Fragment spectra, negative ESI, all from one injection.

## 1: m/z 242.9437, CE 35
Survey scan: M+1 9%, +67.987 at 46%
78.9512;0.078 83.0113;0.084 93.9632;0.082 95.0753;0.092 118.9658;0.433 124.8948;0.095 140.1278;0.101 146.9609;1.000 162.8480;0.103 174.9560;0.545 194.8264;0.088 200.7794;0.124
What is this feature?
Reads as inorganic or metal-containing ion. This scan alone may not settle the call. Retention 4.8 min.

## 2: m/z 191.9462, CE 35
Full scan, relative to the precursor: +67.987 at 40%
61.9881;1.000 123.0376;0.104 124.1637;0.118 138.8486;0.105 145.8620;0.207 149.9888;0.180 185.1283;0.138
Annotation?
Reads as inorganic or metal-containing ion. This scan alone may not settle the call. Retention 4.8 min.

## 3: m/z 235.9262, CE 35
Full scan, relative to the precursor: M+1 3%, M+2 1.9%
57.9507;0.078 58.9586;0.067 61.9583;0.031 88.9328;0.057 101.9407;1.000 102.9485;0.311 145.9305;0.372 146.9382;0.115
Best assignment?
Reads as inorganic or metal-containing ion. Retention 4.8 min.

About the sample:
Organism: Vibrio cholerae
Mass spectrometer: Thermo Fusion Orbitrap
Genotype: wild type
Strain: N16961 background
Material: bacterial cells
Method: rp neg
Run details: sample source: Bacterial origin
Data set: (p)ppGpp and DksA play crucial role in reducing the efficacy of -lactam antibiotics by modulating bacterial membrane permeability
